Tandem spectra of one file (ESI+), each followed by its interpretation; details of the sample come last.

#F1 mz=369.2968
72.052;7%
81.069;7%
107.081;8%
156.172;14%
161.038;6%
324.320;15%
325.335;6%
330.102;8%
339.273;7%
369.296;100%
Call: Low-mass fragments fit 107.081 C3H11N2O2+. RT = 517 s

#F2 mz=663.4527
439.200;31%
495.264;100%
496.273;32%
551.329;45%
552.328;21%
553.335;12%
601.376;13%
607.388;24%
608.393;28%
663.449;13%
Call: Tentatively Tris(2,4-di-tert-butylphenyl)phosphate, CC(C)(C)c1ccc(OP(=O)(Oc2ccc(C(C)(C)C)cc2C(C)(C)C)Oc2ccc(C(C)(C)C)cc2C(C)(C)C)c(C(C)(C)C)c1 (C42H63O4P, [M+H]+). Likely class: Organic phosphoric acids and derivatives. Estimated probability 0.52. RT = 525 s.
Fragment ions: 439.200 C26H32O4P+ | 495.264 C30H40O4P+ loss of C12H24 | 551.329 C34H48O4P+ loss of C8H16 | 601.376 C39H54O3P+ loss of C3H10O | 607.388 C38H56O4P+ loss of C4H8 | 663.449 C42H64O4P+ precursor
Possible structures for C42H63O4P [M+H]+ (probability): Tris(2,4-di-tert-butylphenyl)phosphate, CC(C)(C)c1ccc(OP(=O)(Oc2ccc(C(C)(C)C)cc2C(C)(C)C)Oc2ccc(C(C)(C)C)cc2C(C)(C)C)c(C(C)(C)C)c1 (0.52) | tris(2,6-ditert-butylphenyl) phosphate, CC(C)(C)c1cccc(C(C)(C)C)c1OP(=O)(Oc1c(C(C)(C)C)cccc1C(C)(C)C)Oc1c(C(C)(C)C)cccc1C(C)(C)C (0.09) | tris(2,3-ditert-butylphenyl) phosphate, CC(C)(C)c1cccc(OP(=O)(Oc2cccc(C(C)(C)C)c2C(C)(C)C)Oc2cccc(C(C)(C)C)c2C(C)(C)C)c1C(C)(C)C (0.04) | tris(2,5-ditert-butylphenyl) phosphate, CC(C)(C)c1ccc(C(C)(C)C)c(OP(=O)(Oc2cc(C(C)(C)C)ccc2C(C)(C)C)Oc2cc(C(C)(C)C)ccc2C(C)(C)C)c1 (0.04) | not listed (0.31)

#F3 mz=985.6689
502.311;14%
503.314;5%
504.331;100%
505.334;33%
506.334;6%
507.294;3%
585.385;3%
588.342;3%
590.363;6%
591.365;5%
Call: Tentative composition C54H94N2NaO12+. Estimated probability 0.65. RT = 528 s

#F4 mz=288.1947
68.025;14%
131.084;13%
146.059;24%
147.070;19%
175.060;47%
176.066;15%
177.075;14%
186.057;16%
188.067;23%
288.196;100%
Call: Composition C18H26NO2+; not identified further. RT = 528 s

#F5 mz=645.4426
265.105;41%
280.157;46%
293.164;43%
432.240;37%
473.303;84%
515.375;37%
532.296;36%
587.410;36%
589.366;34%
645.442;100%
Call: Tentative composition C42H62O3P+. This ion alone may not settle the call. RT = 554 s

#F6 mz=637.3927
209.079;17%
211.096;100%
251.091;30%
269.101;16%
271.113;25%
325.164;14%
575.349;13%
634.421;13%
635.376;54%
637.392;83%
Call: Tentative composition C35H57O10+. Estimated probability 0.58. RT = 561 s.
Fragment ions: 209.079 C11H13O4+ | 211.096 C11H15O4+ | 251.091 C13H15O5+ | 269.101 C13H17O6+ | 271.113 C20H15O+ | 325.164 C17H25O6+ | 637.392 C35H57O10+ precursor

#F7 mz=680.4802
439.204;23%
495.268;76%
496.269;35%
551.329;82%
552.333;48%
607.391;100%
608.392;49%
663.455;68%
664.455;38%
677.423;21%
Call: Likely Tris(2,4-di-tert-butylphenyl)phosphate, CC(C)(C)c1ccc(OP(=O)(Oc2ccc(C(C)(C)C)cc2C(C)(C)C)Oc2ccc(C(C)(C)C)cc2C(C)(C)C)c(C(C)(C)C)c1 or a close isomer (C42H63O4P, [M+NH4]+). Estimated probability 0.80. RT = 582 s.
Fragment ions: 439.204 C26H32O4P+ | 495.268 C30H40O4P+ loss of C12H27N | 551.329 C34H48O4P+ loss of C8H19N | 607.391 C38H56O4P+ loss of C4H11N | 663.455 C42H64O4P+ loss of NH3
Possible structures for C42H63O4P [M+NH4]+ (probability): Tris(2,4-di-tert-butylphenyl)phosphate, CC(C)(C)c1ccc(OP(=O)(Oc2ccc(C(C)(C)C)cc2C(C)(C)C)Oc2ccc(C(C)(C)C)cc2C(C)(C)C)c(C(C)(C)C)c1 (0.39) | not listed (0.61)

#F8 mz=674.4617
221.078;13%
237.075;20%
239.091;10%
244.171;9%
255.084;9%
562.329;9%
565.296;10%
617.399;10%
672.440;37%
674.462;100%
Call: Unassigned. RT = 603 s

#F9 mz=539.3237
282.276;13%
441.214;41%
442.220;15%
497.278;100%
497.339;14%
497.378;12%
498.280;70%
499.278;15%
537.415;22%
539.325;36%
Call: C31H49NaO4P+; most likely C31H49O4P as [M+Na]+. No structure assigned. This ion alone may not settle the call. Estimated probability 0.84. RT = 622 s.
Fragment ions: 441.214 C24H35NaO4P+ loss of C7H14 | 497.278 C28H43NaO4P+ loss of C3H6 | 539.325 C31H49NaO4P+ precursor

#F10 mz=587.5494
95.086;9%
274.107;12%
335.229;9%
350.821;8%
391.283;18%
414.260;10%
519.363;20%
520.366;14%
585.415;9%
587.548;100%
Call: Tentative composition C36H72N2NaO2+. This ion alone may not settle the call. RT = 629 s

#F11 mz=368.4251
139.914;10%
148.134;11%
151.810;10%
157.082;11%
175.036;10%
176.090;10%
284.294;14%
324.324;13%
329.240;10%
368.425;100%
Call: Tentative composition C25H54N+. RT = 629 s

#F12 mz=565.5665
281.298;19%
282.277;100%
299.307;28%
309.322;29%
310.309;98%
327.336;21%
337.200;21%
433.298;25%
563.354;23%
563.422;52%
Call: Tentative composition C36H73N2O2+. Much of the strong signal is not assigned to this ion. RT = 630 s

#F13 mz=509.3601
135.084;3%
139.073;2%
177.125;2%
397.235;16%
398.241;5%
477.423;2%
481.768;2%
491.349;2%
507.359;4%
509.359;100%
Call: Ranked ion formulas (unconfirmed): C28H49N2O6+, score 0.40. Neutral losses: H2O to 491.349. RT = 631 s

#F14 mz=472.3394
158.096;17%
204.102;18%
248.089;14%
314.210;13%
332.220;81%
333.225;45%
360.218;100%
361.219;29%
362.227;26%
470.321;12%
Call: Low-mass fragments fit 158.096 C11H12N+. RT = 633 s

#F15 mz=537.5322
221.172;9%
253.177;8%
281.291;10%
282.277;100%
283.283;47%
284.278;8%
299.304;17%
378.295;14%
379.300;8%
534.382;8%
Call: Tentative composition C34H69N2O2+. Estimated probability 0.58. RT = 636 s.
Fragment ions: 282.277 C18H36NO+ | 299.304 C18H39N2O+
Possible structures for C34H68N2O2 [M+H]+ (probability): N-[2-(hexadecanoylamino)ethyl]hexadecanamide, CCCCCCCCCCCCCCCC(=O)NCCNC(=O)CCCCCCCCCCCCCCC (0.20) | not listed (0.80)

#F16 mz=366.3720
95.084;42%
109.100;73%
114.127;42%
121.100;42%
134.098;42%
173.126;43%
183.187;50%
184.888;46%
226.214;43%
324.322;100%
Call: Tentative composition C24H48NO+. Much of the strong signal is not assigned to this ion. RT = 641 s

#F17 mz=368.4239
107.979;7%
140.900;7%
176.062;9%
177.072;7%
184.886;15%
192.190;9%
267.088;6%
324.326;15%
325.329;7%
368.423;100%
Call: Composition C25H54N+; not identified further. This scan alone may not settle the call. RT = 698 s

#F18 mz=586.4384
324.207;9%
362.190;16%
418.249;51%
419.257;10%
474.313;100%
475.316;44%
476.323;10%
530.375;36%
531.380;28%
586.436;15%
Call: C36H61NO3P+; most likely C36H60NO3P as [M+H]+. No structure assigned. Likely class: Benzene and substituted derivatives. Estimated probability 0.78. RT = 707 s.
Fragment ions: 418.249 C24H37NO3P+ loss of C12H24 | 474.313 C28H45NO3P+ loss of C8H16 | 530.375 C32H53NO3P+ loss of C4H8 | 586.436 C36H61NO3P+ precursor
Possible structures for C36H60NO3P [M+H]+ (probability): CCCCN(CCCC)P(=O)(Oc1ccc(C(C)(C)C)cc1C(C)(C)C)Oc1ccc(C(C)(C)C)cc1C(C)(C)C (in silico) (0.11) | CC(C)(C)c1cc(C(C)(C)C)c(OP(N)(=O)Oc2c(C(C)(C)C)cc(C(C)(C)C)cc2C(C)(C)C)c(C(C)(C)C)c1 (in silico) (0.03) | not listed (0.86)

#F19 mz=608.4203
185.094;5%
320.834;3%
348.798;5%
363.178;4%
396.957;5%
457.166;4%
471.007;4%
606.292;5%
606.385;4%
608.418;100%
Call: Tentative composition C36H60NNaO3P+. This ion alone may not settle the call. RT = 707 s

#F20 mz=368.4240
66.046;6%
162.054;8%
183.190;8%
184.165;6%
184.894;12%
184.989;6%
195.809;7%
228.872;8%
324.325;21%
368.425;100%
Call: Tentative composition C25H54N+. This scan alone may not settle the call. RT = 729 s

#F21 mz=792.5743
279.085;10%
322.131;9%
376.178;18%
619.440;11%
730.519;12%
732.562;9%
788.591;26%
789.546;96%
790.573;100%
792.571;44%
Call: Tentative composition C42H83NO10P+. RT = 743 s

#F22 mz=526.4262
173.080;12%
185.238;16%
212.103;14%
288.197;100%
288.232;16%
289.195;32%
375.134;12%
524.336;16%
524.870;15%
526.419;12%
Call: Tentative composition C34H56NO3+. Estimated probability 0.83. RT = 770 s.
Fragment ions: 288.197 C18H26NO2+ | 288.232 C19H30NO+ | 289.195 C22H25+ | 526.419 C34H56NO3+ precursor

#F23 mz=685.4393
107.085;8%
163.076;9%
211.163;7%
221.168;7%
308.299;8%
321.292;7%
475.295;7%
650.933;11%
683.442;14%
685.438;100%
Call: Tentative composition C42H63NaO4P+. This ion alone may not settle the call. RT = 774 s

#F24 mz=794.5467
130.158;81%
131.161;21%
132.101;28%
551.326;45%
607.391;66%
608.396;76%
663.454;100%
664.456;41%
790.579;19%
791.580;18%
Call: Low-mass fragments fit 130.158 C8H20N+. RT = 778 s

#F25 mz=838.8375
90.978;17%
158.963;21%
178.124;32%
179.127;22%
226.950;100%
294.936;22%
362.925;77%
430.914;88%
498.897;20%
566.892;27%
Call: Reads as salt cluster ion (C12H12O24Na13+). This scan alone may not settle the call. Estimated probability 0.70. RT = 793 s

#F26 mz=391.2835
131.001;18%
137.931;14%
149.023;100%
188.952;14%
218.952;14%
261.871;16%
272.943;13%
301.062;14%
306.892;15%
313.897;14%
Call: Tentative composition C24H39O4+. Much of the strong signal is not assigned to this ion. RT = 827 s

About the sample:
Sample origin: Pseudomonas aeruginosa
Acquired on: maXis
Preparation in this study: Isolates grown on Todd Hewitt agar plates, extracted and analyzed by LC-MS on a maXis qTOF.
Medium: Todd Hewitt agar
Material: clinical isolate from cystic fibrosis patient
Data set: CF Strains Todd Hewitt Agar
Accession: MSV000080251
